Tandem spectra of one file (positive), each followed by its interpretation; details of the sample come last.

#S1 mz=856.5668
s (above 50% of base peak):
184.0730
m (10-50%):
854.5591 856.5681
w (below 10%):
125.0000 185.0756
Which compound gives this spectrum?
Tentative composition C46H83NO11P+. Retention time: 620 s.
Fragment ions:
- 125.0000 C2H6O4P+
- 184.0730 C5H15NO4P+
- 856.5681 precursor

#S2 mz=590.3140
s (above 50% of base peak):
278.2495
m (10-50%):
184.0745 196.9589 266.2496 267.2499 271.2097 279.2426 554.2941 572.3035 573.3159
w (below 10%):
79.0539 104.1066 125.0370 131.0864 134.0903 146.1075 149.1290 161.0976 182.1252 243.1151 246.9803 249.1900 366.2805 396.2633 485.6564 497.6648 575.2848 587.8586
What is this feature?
Neutral losses: H2O to 572.3035. Small ions: 104.1066 C5H14NO+, 79.0539 C6H7+. Retention time: 300 s.

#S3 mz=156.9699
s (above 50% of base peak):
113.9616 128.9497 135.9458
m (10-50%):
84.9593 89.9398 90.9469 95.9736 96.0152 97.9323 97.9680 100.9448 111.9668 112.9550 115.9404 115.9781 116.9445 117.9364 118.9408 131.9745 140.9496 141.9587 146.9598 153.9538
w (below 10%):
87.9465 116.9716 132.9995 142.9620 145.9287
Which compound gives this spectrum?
Reads as inorganic or metal-containing ion. Retention time: 899 s.

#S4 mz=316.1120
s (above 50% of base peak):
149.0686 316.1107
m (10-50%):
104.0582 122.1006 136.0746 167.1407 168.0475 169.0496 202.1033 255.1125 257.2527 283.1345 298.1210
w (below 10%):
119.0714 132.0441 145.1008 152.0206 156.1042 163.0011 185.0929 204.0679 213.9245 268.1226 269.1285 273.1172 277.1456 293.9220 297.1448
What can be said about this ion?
Small ions: 145.1008 C11H13+. Retention time: 191 s.

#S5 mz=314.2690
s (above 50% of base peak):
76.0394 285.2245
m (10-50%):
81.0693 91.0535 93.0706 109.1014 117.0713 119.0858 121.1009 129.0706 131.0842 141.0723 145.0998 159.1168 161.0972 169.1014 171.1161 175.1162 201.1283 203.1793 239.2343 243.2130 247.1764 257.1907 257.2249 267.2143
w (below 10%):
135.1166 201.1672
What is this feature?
Tentative composition C18H36NO3+. This scan alone may not settle the call. Retention time: 554 s.

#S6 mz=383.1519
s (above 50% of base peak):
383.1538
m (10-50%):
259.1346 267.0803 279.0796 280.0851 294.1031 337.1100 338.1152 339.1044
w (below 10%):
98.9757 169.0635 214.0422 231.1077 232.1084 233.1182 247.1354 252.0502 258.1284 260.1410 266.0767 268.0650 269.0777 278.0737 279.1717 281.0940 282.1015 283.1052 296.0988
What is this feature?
Neutral losses: C2H6O to 337.1100. Retention time: 329 s.

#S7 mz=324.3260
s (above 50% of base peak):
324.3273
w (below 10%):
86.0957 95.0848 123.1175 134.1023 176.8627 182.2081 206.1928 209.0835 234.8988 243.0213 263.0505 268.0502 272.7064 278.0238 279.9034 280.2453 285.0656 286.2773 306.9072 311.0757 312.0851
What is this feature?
Small ions: 95.0848 C7H11+, 86.0957 C5H12N+. Retention time: 708 s.

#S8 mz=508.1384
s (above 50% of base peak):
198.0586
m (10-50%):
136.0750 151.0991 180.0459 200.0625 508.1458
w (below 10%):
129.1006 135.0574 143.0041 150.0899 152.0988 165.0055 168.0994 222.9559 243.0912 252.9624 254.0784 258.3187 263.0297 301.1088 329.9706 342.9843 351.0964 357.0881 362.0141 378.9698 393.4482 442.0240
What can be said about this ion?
Tentative composition C22H26N3O9S+. Retention time: 142 s.
Fragment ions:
- 135.0574 C4H11N2OS+
- 136.0750 C8H10NO+
- 151.0991 C9H13NO+•
- 198.0586 C9H12NO2S+
- 243.0912 C17H11N2+
- 351.0964 C19H15N2O5+
- 357.0881 C18H17N2O4S+
Possible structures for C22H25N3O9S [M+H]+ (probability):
- COc1c(C)cnc(CS(=O)c2nc3ccc(OC4OC(C(=O)O)C(O)C(O)C4O)cc3[nH]2)c1C (in silico): 11%
- other: 89%

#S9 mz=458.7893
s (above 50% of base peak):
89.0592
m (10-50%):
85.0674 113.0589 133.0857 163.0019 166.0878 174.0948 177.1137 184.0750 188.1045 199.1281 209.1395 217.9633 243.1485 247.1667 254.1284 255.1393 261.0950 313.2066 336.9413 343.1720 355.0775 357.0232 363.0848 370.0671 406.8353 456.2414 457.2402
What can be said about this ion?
Small ions: 133.0857 C6H13O3+, 89.0592 C4H9O2+. Retention time: 246 s.

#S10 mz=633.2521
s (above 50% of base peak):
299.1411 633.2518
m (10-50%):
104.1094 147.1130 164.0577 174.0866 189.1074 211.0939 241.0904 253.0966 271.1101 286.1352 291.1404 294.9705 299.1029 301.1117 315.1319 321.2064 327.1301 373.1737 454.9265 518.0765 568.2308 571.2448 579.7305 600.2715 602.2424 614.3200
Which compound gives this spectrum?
Small ions: 174.0866 C6H12N3O3+. Retention time: 274 s.

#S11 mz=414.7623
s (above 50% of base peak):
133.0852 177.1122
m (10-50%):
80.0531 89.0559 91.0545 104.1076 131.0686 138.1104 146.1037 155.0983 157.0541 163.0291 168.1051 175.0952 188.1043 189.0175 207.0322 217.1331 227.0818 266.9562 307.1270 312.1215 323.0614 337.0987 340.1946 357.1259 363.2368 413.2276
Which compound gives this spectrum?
Small ions: 133.0852 C6H13O3+, 91.0545 C7H7+. Retention time: 236 s.

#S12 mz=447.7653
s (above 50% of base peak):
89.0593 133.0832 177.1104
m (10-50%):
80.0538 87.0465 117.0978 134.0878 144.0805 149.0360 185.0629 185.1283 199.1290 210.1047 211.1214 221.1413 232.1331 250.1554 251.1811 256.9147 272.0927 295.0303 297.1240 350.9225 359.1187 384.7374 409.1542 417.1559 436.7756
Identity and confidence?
Small ions: 144.0805 C10H10N+, 89.0593 C4H9O2+. Retention time: 240 s.

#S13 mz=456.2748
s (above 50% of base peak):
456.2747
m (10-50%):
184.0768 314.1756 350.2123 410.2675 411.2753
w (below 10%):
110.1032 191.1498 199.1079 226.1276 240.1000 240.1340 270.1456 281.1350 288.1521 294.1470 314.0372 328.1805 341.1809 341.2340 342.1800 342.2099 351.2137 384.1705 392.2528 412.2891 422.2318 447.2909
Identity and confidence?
Tentative composition C27H38NO5+. Retention time: 512 s.

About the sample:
Sample origin: Homo sapiens
MS platform: maXis 4G
Preparation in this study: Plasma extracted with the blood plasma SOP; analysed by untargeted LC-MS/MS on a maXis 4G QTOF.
Clinical group: healthy
Material: blood plasma
Project: Nobel twin study blood plasma
MassIVE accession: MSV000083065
